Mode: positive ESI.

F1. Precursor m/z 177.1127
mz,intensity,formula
95.0635,5,
97.0635,45,
123.0805,6,C8H11O+ (3 H2O lost)
124.0836,6,
141.0481,6,
141.0907,100,C8H13O2+ (2 H2O lost)
149.1130,5,
153.9897,6,
159.0705,6,
159.0973,10,
Interpretation: Likely formula C8H16O4 ([M+H]+, ion C8H17O4+). This scan alone may not settle the call. (p = 0.90). Retention 0.6 min.
Possible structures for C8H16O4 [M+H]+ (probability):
0.07 CC(O)C1(O)CCC(O)OC1C (in silico)
0.04 2,3-Dihydropyrenophorolic acid, CC(O)CCC(O)CCC(=O)O
0.89 none of these

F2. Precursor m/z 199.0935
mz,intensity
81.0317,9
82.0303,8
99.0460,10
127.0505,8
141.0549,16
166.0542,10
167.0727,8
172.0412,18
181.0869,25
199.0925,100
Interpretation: Best ion formula, uncertain: C8H16NaO4+. This scan alone may not settle the call. Retention 0.6 min.

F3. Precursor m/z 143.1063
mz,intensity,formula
83.0872,6,
85.0640,30,C5H9O+ (C3H6O lost)
91.0534,10,C7H7+ (CH8O2 lost)
97.0656,24,C6H9O+ (C2H6O lost)
97.1006,8,C7H13+ (CH2O2 lost)
107.0826,37,
120.9803,7,
124.0386,6,
125.0960,52,C8H13O+ (H2O lost)
143.1054,100,C8H15O2+ precursor
Interpretation: Likely formula C8H14O2 ([M+H]+, ion C8H15O2+). This scan alone may not settle the call. (p = 0.82). Retention 0.8 min.
Possible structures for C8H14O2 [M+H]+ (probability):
0.32 CCCC1CCCC(=O)O1
0.08 4-butyl-2-methylidene-1,3-dioxolane, C=C1OCC(CCCC)O1
0.08 6-Methylheptan-2,4-dione, CC(=O)CC(=O)CC(C)C
0.06 gamma-Octanolactone, CCCCC1CCC(=O)O1
0.46 none of these

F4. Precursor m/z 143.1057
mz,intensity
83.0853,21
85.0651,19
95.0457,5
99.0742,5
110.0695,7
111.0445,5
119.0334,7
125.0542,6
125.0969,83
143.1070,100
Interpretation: Mass differences fit C2H4O2 to 83.0853. Low-mass fragments fit 85.0651 C5H9O+, 83.0853 C6H11+. Retention 0.8 min.

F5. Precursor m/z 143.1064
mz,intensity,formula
83.0498,4,C5H7O+ (C3H8O lost)
83.0859,8,C6H11+ (C2H4O2 lost)
85.0643,22,C5H9O+ (C3H6O lost)
97.1013,15,C7H13+ (CH2O2 lost)
107.0843,32,C8H11+ (2 H2O lost)
124.0381,3,
125.0953,85,C8H13O+ (H2O lost)
126.0985,7,
131.0363,3,
143.1061,100,C8H15O2+ precursor
Interpretation: Likely formula C8H14O2 ([M+H]+, ion C8H15O2+). This scan alone may not settle the call. (p = 0.92). Retention 0.9 min.
Possible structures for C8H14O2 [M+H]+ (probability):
0.09 gamma-Octanolactone, CCCCC1CCC(=O)O1
0.04 3,6-Octanedione, CCC(=O)CCC(=O)CC
0.03 6-methylheptane-2,5-dione, CC(=O)CCC(=O)C(C)C
0.03 3-methylheptane-2,6-dione, CC(=O)CCC(C)C(C)=O
0.03 2,5-Octanedione, CCCC(=O)CCC(C)=O
0.78 none of these

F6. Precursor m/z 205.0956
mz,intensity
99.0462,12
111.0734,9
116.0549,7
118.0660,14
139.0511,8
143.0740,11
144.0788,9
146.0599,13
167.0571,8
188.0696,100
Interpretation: Mass differences fit NH3 to 188.0696. Retention 0.9 min.

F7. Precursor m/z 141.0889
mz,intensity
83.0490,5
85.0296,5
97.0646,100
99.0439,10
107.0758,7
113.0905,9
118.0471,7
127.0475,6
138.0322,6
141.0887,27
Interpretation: Low-mass fragments fit 99.0439 C5H7O2+, 97.0646 C6H9O+. Retention 1.0 min.

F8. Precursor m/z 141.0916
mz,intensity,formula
92.0165,8,
95.0856,18,C7H11+ (CH2O2 lost)
97.0641,100,C6H9O+ (C2H4O lost)
118.0463,30,
123.0573,9,
123.0786,12,
125.1008,13,
127.0512,17,
128.1703,12,
141.0918,40,C8H13O2+ precursor
Interpretation: Ion formula C8H13O2+; adduct and structure open. This scan alone may not settle the call. (p = 0.91). Retention 1.0 min.

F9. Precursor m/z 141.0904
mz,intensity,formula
93.0328,9,C6H5O+ (C2H8O lost)
97.0643,100,C6H9O+ (C2H4O lost)
113.0948,18,
117.0445,7,
118.0453,15,
119.0582,7,
122.0602,8,
126.0412,12,
127.0511,23,
141.0904,64,C8H13O2+ precursor
Interpretation: Ion formula C8H13O2+; adduct and structure open. This scan alone may not settle the call. (p = 0.97). Retention 1.0 min.

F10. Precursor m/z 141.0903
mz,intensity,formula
95.0799,4,
97.0648,100,C6H9O+ (C2H4O lost)
99.0875,4,
112.0752,10,
113.0951,15,C7H13O+ (CO lost)
117.0374,11,
118.0459,12,
123.0794,19,C8H11O+ (H2O lost)
127.0497,12,
141.0921,74,C8H13O2+ precursor
Interpretation: Ion formula C8H13O2+; adduct and structure open. This scan alone may not settle the call. (p = 0.94). Retention 1.0 min.

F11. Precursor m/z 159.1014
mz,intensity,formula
81.0729,6,
95.0858,5,C7H11+ (CH2O2 + H2O lost)
97.0634,23,
98.9818,6,
99.0810,12,C6H11O+ (C2H4O2 lost)
113.1005,4,
123.0801,9,C8H11O+ (2 H2O lost)
125.0069,6,
141.0911,100,C8H13O2+ (H2O lost)
159.1035,5,
Interpretation: Likely formula C8H14O3 ([M+H]+, ion C8H15O3+). This scan alone may not settle the call. (p = 0.81). Retention 1.0 min.

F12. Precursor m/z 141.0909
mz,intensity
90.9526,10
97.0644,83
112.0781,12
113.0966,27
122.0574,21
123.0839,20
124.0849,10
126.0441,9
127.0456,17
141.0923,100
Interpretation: Mass differences fit CO to 113.0966. Low-mass fragments fit 113.0966 C7H13O+, 97.0644 C6H9O+. Ranked ion formulas (unconfirmed): C8H13O2+ (24% of fragment height). Retention 1.0 min.

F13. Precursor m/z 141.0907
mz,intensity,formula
81.0706,9,C6H9+ (C2H4O2 lost)
95.0831,12,
97.0644,100,C6H9O+ (C2H4O lost)
98.0686,5,
112.0752,13,
113.0937,9,
123.0810,20,C8H11O+ (H2O lost)
127.0511,5,
130.0551,5,
141.0905,97,C8H13O2+ precursor
Interpretation: Ion formula C8H13O2+; adduct and structure open. This scan alone may not settle the call. (p = 0.97). Retention 1.0 min.

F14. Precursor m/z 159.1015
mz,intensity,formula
81.0668,8,
95.0855,4,C7H11+ (CH2O2 + H2O lost)
97.0664,30,
99.0785,11,
113.0965,6,C7H13O+ (CH2O2 lost)
123.0799,7,C8H11O+ (2 H2O lost)
124.9951,5,
141.0899,100,C8H13O2+ (H2O lost)
142.0935,9,
148.0596,4,
Interpretation: Likely formula C8H14O3 ([M+H]+, ion C8H15O3+). This scan alone may not settle the call. (p = 0.82). Retention 1.0 min.

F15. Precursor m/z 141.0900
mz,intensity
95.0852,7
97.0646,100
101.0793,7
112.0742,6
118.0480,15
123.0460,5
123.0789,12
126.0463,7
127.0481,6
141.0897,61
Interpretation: Mass differences fit H2O to 123.0789. Low-mass fragments fit 97.0646 C6H9O+, 95.0852 C7H11+. Retention 1.1 min.

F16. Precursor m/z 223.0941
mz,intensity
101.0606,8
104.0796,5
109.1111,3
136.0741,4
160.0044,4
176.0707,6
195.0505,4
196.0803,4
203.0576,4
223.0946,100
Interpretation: Best ion formula, uncertain: C10H16NaO4+. This scan alone may not settle the call. Retention 1.1 min.

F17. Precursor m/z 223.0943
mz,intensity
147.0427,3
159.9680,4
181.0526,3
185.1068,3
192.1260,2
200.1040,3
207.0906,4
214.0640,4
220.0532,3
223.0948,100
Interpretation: Best ion formula, uncertain: C10H16NaO4+. This scan alone may not settle the call. Retention 1.2 min.

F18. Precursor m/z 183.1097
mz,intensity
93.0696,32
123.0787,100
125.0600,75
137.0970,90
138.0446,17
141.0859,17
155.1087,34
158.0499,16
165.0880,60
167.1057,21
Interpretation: No annotation. Retention 1.2 min.

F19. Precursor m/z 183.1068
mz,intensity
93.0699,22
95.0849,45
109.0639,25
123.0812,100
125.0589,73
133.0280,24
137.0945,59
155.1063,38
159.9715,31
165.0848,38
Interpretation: No annotation. Retention 1.3 min.

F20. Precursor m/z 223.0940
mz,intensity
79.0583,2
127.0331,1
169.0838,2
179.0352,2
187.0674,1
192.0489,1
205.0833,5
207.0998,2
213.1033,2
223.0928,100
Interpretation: Best ion formula, uncertain: C10H16NaO4+. Retention 1.3 min.

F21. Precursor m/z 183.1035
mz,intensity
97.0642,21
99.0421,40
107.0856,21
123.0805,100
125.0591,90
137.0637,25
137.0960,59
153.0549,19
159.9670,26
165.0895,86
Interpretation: Low-mass fragments fit 153.0549 C8H9O3+, 123.0805 C8H11O+, 107.0856 C8H11+. Retention 1.3 min.

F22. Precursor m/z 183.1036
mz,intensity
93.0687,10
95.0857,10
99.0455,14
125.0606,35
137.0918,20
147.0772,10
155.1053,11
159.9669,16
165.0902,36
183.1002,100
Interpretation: Low-mass fragments fit 95.0857 C7H11+. Retention 1.3 min.

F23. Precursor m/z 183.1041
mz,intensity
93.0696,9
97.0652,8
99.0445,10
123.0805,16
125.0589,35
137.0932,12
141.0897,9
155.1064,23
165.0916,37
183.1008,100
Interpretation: Unknown. Retention 1.4 min.

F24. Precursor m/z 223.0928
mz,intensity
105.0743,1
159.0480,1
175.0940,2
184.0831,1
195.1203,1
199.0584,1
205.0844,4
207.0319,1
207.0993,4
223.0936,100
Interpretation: Best ion formula, uncertain: C10H16NaO4+. This scan alone may not settle the call. Retention 1.4 min.

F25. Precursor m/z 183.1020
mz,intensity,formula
81.0730,7,
97.0666,18,
123.0794,16,C8H11O+ (C2H4O2 lost)
125.0591,40,C7H9O2+ (C3H6O lost)
133.0287,13,
137.0960,22,C9H13O+ (CH2O2 lost)
141.9543,7,
155.1040,17,
165.0909,50,C10H13O2+ (H2O lost)
183.1007,100,C10H15O3+ precursor
Interpretation: Likely formula C10H14O3 ([M+H]+, ion C10H15O3+). This scan alone may not settle the call. (p = 0.89). Retention 1.4 min.

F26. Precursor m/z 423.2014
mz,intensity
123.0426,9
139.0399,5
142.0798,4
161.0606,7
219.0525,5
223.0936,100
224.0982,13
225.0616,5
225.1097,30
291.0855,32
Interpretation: Best ion formula, uncertain: C22H31O8+. This spectrum alone may not be enough to confirm it. Some main peaks are unassigned, so the spectrum may be mixed. Retention 1.4 min.

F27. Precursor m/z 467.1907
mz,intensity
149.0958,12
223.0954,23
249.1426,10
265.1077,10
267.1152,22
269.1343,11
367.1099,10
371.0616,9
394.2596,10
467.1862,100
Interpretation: Low-mass fragments fit 149.0958 C10H13O+. Retention 1.4 min.

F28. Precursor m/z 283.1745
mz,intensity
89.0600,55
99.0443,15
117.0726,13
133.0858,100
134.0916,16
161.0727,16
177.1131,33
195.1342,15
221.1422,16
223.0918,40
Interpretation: [M+H]+ of C12H26O7; best candidate, uncertain: Hexaethylene glycol, OCCOCCOCCOCCOCCOCCO. Retention 1.4 min.

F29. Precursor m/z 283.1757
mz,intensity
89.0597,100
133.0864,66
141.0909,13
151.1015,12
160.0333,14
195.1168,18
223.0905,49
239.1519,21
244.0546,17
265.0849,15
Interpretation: [M+H]+ of C12H26O7; best candidate, uncertain: Hexaethylene glycol, OCCOCCOCCOCCOCCOCCO. Retention 1.4 min.

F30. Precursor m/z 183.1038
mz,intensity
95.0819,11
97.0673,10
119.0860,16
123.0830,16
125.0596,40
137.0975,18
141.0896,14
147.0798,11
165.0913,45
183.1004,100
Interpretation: Mass differences fit CH2O2 to 137.0975, C2H4O2 to 123.0830. Low-mass fragments fit 165.0913 C10H13O2+, 119.0860 C9H11+. Retention 1.5 min.
